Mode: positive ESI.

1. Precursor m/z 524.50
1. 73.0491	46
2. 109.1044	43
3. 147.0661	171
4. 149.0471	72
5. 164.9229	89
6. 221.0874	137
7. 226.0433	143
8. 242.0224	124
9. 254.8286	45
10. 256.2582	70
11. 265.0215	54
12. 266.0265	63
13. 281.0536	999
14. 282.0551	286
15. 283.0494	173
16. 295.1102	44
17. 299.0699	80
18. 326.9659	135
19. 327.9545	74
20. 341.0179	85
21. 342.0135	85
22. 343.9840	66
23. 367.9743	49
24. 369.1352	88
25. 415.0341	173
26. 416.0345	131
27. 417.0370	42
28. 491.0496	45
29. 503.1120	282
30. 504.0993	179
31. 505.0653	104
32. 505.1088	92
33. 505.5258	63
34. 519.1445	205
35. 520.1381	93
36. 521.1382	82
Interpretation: Likely siloxane background ion. (p = 0.95). tR 214 s.

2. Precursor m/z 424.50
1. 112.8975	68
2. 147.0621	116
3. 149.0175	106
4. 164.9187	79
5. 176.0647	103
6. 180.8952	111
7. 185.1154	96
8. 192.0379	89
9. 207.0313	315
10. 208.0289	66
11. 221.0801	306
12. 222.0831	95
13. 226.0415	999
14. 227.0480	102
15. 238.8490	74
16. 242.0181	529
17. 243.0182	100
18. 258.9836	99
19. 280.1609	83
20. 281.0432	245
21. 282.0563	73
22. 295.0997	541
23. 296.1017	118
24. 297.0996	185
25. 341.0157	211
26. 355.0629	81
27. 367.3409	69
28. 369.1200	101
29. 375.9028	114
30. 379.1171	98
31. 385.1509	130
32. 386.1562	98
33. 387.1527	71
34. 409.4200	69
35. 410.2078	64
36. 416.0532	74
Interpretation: Likely siloxane background ion. This scan alone may not settle the call. (p = 0.93). tR 216 s.

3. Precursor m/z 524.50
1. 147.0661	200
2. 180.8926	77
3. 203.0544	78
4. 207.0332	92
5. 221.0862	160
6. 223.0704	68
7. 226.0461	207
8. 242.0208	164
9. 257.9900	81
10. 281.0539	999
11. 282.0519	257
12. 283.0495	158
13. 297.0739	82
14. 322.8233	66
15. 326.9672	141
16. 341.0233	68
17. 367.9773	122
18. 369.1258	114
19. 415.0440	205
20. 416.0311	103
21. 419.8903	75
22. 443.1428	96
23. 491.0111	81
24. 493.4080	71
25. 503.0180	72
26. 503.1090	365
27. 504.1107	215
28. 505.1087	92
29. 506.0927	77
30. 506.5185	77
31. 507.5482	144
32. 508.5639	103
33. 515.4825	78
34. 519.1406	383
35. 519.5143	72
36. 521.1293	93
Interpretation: Likely siloxane background ion. (p = 0.95). tR 216 s.

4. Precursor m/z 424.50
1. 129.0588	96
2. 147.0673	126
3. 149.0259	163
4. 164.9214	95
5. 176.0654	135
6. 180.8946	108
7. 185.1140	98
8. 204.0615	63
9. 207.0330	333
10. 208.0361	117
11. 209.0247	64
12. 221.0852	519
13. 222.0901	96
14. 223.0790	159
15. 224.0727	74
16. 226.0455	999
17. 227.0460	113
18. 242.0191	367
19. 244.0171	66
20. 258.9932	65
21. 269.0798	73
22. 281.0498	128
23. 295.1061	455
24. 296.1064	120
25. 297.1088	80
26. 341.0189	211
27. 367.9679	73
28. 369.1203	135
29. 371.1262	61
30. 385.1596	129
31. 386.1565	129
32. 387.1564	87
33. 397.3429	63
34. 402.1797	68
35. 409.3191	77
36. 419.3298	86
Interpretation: Likely siloxane background ion. This scan alone may not settle the call. (p = 0.93). tR 214 s.

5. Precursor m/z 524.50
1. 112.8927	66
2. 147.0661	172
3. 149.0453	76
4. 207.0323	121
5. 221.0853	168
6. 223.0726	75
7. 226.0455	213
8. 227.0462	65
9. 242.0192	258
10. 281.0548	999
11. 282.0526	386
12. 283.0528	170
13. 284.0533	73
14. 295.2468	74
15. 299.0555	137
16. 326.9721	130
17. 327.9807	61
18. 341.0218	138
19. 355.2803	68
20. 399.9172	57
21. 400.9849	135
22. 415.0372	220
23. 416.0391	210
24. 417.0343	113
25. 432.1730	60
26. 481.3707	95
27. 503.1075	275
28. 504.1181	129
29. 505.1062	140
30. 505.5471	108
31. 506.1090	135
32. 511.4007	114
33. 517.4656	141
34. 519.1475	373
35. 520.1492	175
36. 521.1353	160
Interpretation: Likely siloxane background ion. This scan alone may not settle the call. (p = 0.93). tR 217 s.

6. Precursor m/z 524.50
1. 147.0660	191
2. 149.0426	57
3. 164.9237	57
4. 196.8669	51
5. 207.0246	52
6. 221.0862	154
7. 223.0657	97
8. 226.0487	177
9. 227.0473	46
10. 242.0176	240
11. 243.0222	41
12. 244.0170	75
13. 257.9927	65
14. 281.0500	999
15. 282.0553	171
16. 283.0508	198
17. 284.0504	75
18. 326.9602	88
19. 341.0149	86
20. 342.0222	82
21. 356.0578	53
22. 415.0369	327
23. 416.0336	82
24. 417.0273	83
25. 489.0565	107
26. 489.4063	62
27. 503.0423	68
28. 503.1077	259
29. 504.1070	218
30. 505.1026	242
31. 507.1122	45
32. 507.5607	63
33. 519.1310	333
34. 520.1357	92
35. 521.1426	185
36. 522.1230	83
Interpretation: Likely siloxane background ion. (p = 0.95). tR 218 s.

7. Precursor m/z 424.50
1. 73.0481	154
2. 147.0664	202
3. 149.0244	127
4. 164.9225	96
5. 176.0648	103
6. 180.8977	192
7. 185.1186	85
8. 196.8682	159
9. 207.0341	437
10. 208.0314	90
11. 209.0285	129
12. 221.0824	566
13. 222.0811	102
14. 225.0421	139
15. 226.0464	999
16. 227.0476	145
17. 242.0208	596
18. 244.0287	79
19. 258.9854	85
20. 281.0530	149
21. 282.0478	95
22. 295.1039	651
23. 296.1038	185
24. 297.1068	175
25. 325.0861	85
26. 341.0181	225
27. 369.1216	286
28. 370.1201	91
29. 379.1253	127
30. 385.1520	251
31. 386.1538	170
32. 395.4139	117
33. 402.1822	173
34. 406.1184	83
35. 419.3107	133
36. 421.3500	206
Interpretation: Likely siloxane background ion. This scan alone may not settle the call. (p = 0.93). tR 219 s.

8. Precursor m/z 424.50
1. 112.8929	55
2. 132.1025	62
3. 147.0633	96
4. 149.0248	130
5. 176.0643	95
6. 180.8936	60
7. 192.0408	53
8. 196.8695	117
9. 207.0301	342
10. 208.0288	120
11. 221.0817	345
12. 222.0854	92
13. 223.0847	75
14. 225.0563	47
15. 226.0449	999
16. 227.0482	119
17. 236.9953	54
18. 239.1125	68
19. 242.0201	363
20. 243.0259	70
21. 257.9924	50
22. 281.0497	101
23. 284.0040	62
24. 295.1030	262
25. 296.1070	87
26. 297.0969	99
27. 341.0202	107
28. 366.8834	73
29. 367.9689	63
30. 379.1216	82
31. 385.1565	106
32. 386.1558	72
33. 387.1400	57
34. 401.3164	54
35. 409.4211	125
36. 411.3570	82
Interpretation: Likely siloxane background ion. This scan alone may not settle the call. (p = 0.93). tR 217 s.

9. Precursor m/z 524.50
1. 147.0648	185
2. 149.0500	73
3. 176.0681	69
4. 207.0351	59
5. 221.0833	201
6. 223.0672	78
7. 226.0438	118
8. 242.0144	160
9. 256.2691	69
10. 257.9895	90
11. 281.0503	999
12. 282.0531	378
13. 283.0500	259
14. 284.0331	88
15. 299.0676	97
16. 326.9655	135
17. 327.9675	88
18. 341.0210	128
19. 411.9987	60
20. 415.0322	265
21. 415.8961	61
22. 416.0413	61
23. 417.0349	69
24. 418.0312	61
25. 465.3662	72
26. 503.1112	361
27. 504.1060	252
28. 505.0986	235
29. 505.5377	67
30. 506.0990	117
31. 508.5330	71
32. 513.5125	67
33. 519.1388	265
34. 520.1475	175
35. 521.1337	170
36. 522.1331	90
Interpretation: Likely siloxane background ion. (p = 0.95). tR 216 s.

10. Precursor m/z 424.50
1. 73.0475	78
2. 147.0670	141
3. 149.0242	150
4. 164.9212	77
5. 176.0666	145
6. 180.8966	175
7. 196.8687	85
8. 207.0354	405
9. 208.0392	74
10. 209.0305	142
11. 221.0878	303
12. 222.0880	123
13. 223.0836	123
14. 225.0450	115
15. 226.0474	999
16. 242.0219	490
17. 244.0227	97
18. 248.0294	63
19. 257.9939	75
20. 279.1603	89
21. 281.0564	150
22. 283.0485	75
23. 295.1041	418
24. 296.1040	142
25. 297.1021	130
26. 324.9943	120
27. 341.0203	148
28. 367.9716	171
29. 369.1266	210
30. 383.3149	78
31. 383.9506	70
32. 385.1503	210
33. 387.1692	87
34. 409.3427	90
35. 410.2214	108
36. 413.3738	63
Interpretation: Likely siloxane background ion. This scan alone may not settle the call. (p = 0.93). tR 215 s.

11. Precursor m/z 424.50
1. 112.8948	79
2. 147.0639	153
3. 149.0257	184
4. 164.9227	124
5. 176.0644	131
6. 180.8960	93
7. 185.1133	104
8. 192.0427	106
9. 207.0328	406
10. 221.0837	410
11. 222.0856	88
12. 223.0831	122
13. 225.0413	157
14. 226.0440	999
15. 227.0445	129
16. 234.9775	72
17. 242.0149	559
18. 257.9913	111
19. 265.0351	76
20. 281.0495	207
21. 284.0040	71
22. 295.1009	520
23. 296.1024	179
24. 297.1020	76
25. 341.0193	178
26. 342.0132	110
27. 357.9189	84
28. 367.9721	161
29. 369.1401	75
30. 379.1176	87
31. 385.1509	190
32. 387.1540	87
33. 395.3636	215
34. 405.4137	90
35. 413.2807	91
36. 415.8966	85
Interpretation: Likely siloxane background ion. This scan alone may not settle the call. (p = 0.93). tR 218 s.

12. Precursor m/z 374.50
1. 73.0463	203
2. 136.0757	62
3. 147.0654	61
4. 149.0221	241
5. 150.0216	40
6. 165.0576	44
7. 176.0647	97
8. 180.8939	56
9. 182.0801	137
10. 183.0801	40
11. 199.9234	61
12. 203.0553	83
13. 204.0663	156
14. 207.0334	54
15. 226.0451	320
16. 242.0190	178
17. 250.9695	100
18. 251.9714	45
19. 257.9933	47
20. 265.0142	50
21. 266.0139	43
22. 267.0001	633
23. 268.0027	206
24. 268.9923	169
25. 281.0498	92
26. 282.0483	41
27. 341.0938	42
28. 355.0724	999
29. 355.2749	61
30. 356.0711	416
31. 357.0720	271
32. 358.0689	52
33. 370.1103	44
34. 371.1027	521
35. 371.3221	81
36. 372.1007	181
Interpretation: Likely siloxane background ion. This scan alone may not settle the call. (p = 0.93). tR 215 s.

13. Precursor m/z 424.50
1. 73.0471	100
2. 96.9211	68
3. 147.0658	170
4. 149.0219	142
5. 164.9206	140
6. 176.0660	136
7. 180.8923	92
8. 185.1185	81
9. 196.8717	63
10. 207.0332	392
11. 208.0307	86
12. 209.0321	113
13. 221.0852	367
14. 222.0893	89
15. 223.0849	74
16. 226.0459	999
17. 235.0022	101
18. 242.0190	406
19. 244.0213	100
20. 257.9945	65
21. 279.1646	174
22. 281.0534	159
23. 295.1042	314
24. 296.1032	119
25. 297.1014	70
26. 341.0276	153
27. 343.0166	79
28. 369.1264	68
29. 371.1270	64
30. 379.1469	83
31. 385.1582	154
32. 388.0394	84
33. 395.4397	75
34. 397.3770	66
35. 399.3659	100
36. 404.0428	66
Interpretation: Likely siloxane background ion. This scan alone may not settle the call. (p = 0.93). tR 216 s.

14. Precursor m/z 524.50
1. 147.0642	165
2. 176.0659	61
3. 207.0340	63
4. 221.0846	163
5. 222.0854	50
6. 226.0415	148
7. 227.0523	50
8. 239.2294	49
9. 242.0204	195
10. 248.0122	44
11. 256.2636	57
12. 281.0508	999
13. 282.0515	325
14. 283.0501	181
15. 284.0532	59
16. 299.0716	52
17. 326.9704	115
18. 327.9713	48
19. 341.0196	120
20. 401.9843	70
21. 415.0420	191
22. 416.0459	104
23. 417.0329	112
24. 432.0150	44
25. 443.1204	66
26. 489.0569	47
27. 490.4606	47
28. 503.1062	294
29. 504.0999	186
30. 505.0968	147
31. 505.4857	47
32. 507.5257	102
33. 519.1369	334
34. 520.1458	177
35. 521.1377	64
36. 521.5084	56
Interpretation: Likely siloxane background ion. (p = 0.95). tR 218 s.

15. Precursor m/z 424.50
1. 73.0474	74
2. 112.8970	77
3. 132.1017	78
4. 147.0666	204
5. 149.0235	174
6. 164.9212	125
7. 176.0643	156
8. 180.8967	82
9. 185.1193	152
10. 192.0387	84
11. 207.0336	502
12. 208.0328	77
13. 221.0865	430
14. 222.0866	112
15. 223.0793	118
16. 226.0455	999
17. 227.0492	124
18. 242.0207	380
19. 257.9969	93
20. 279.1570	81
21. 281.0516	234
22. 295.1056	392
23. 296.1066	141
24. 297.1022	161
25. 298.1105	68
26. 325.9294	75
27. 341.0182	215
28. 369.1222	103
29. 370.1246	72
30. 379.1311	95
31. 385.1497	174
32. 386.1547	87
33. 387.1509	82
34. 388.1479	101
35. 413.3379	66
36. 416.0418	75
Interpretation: Likely siloxane background ion. This scan alone may not settle the call. (p = 0.93). tR 218 s.

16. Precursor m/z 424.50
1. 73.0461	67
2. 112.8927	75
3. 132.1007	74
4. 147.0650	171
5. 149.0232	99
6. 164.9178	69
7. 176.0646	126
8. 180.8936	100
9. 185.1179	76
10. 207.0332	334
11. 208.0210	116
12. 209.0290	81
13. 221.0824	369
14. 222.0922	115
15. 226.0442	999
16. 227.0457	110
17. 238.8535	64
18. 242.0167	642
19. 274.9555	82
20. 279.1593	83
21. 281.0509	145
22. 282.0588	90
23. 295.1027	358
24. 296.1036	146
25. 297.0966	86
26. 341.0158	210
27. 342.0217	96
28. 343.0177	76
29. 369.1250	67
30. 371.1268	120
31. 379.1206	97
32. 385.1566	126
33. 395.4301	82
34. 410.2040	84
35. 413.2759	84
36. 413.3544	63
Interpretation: Likely siloxane background ion. This scan alone may not settle the call. (p = 0.93). tR 220 s.

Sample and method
Source: Homo sapiens
MS platform: TripleTOF 5600+
Clinical group: NASH with hepatocellular carcinoma
Material: serum
Method: SWATH positive mode
Project: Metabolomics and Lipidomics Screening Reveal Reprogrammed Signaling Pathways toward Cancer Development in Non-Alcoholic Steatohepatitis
